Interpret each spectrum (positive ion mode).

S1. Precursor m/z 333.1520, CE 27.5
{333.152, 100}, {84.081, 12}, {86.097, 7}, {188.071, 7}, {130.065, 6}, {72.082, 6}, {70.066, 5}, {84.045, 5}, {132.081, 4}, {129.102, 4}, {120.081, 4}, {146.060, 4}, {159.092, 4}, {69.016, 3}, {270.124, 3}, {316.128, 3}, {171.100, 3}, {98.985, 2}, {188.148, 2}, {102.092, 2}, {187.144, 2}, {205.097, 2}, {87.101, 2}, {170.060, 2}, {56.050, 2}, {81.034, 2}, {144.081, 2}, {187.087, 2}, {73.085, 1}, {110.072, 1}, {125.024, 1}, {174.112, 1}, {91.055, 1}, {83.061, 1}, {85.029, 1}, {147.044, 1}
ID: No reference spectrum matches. No confident formula. Mass differences fit C6H10O5 to 171.100. Fragments with one fitting formula: 174.112 C8H16NO3+, 159.092 C10H11N2+, 144.081 C10H10N+, 132.081 C9H10N+, 130.065 C9H8N+, 129.102 C6H13N2O+, 125.024 C6H5O3+, 120.081 C8H10N+, 110.072 C5H8N3+, 102.092 C5H12NO+, 91.055 C7H7+, 86.097 C5H12N+, 84.081 C5H10N+, 84.045 C4H6NO+, 83.061 C4H7N2+, 81.034 C5H5O+.

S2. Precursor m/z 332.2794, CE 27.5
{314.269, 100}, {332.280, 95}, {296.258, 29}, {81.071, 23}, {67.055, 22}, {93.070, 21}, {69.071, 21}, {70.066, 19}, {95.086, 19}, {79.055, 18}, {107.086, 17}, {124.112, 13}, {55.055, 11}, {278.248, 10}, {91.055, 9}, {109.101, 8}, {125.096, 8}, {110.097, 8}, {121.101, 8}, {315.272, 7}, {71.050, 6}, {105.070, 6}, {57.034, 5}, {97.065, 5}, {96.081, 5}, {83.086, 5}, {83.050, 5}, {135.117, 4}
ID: Ion C18H38NO4+, likely [M+H]+ of C18H37NO4; structure open.
Fragment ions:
- 332.280: precursor
- 296.258: C18H34NO2+ loss of 2 H2O
- 278.248: C18H32NO+ loss of 3 H2O
- 135.117: C10H15+
- 125.096: C8H13O+
- 124.112: C8H14N+
- 121.101: C9H13+
- 110.097: C7H12N+
- 109.101: C8H13+
- 107.086: C8H11+
- 105.070: C8H9+
- 97.065: C6H9O+
- 96.081: C6H10N+
- 95.086: C7H11+
- 93.070: C7H9+
- 91.055: C7H7+
- 83.086: C6H11+
- 83.050: C5H7O+
- 81.071: C6H9+
- 79.055: C6H7+
- 71.050: C4H7O+
- 70.066: C4H8N+
- 69.071: C5H9+
- 67.055: C5H7+
- 57.034: C3H5O+
- 55.055: C4H7+

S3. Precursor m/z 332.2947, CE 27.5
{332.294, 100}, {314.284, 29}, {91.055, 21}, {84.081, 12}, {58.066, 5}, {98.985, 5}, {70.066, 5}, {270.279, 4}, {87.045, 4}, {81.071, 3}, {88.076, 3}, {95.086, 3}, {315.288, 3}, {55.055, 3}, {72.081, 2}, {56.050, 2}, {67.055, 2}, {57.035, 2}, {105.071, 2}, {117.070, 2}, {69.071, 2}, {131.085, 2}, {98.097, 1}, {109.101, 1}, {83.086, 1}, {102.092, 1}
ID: Composition C22H38NO+; not identified further.
Fragment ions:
- 332.294: precursor
- 131.085: C10H11+
- 117.070: C9H9+
- 109.101: C8H13+
- 105.071: C8H9+
- 102.092: C5H12NO+
- 98.097: C6H12N+
- 95.086: C7H11+
- 91.055: C7H7+
- 88.076: C4H10NO+
- 84.081: C5H10N+
- 83.086: C6H11+
- 81.071: C6H9+
- 72.081: C4H10N+
- 70.066: C4H8N+
- 69.071: C5H9+
- 67.055: C5H7+
- 58.066: C3H8N+
- 57.035: C3H5O+
- 56.050: C3H6N+
- 55.055: C4H7+
